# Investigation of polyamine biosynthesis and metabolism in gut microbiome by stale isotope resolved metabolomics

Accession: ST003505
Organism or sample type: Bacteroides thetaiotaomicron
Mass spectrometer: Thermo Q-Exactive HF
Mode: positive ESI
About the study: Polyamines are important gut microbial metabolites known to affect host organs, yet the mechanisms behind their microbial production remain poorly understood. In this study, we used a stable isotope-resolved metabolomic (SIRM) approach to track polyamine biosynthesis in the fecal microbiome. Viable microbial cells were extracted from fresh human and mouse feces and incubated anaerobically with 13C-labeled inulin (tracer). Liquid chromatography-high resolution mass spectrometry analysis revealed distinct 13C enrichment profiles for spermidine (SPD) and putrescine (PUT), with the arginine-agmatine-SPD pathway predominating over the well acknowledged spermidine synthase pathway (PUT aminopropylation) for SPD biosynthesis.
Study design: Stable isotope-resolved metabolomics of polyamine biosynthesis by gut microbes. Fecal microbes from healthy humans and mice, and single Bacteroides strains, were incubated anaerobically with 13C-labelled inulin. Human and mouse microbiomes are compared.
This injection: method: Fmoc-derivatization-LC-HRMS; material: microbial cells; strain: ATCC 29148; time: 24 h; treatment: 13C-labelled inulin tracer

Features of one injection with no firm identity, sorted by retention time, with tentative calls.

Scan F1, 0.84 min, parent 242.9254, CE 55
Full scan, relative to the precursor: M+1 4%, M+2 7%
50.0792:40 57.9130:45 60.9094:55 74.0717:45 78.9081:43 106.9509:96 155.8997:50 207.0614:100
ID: Likely inorganic or metal-containing ion.

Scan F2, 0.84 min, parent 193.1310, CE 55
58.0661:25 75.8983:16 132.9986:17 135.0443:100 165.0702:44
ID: Tentative composition C9H18N2NaO+. Another ion of the same compound would help confirm this. Some main peaks are unassigned, so the spectrum may be mixed. The spectrum may be mixed.

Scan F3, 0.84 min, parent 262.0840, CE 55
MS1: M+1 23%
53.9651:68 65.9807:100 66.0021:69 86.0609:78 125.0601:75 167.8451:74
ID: Composition C12H17KNO3+; not identified further. Another ion of the same compound would help confirm this. Some main peaks are unassigned, so the spectrum may be mixed.

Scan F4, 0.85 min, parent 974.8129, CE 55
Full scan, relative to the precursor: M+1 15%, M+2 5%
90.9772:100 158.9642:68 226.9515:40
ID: Probably not a sample metabolite as such: salt cluster ion, C14H14O28Na15+.

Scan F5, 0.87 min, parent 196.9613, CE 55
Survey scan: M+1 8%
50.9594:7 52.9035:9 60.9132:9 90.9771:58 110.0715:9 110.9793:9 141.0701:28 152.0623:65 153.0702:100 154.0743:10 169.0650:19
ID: Unknown.

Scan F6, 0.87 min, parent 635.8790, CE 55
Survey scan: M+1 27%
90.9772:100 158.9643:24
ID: Likely inorganic or metal-containing ion.

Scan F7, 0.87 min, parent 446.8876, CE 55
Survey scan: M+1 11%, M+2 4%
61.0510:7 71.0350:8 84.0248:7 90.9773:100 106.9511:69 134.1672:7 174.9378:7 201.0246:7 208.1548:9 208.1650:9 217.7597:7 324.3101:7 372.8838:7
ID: Likely inorganic or metal-containing ion.

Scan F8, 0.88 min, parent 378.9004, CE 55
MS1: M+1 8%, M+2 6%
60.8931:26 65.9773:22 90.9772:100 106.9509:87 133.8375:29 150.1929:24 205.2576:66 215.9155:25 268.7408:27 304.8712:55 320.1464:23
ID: Likely inorganic or metal-containing ion.

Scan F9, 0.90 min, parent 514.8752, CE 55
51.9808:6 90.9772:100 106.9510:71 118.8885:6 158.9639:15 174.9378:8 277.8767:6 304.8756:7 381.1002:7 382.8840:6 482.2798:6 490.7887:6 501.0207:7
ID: Likely inorganic or metal-containing ion.

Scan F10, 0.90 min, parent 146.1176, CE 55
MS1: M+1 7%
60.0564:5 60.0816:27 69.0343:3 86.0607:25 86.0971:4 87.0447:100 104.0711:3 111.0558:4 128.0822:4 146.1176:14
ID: Neutral losses: C3H9N to 87.0447. Peaks explained: 87.0447 C4H7O2+, 60.0816 C3H10N+. [M]+ of C7H16NO2; best candidate, uncertain: Deoxycarnitine, C[N+](C)(C)CCCC(=O)O.
Ranked candidates for C7H16NO2 [M]+: Deoxycarnitine, C[N+](C)(C)CCCC(=O)O: 59%; Acetylcholine, CC(=O)OCC[N+](C)(C)C: 10%; not listed: 31%

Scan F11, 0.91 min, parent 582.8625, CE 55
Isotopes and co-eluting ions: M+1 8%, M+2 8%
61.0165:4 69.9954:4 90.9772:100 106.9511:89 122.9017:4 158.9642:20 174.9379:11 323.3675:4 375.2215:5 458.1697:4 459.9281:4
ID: Likely inorganic or metal-containing ion.

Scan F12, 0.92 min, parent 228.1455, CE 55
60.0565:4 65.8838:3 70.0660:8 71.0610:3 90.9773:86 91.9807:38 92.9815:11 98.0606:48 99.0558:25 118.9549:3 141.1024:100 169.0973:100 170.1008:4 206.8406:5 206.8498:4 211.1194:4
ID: Fragment formulas: 169.0973 C8H13N2O2+, 141.1024 C7H13N2O+. Tentative composition C9H18N5O2+. The spectrum may be mixed.

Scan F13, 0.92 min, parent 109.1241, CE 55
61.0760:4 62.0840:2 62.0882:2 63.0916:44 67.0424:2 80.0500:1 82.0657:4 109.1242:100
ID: Not annotated.

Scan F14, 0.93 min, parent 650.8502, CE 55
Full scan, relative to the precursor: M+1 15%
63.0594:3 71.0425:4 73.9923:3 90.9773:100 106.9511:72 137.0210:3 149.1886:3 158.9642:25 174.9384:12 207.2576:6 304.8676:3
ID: Likely inorganic or metal-containing ion.

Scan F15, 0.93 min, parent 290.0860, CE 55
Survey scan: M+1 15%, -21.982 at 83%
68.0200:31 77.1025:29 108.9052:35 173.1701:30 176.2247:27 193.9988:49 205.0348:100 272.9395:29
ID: Composition C10H13N5NaO4+; not identified further. Another ion of the same compound would help confirm this. Some main peaks are unassigned, so the spectrum may be mixed.
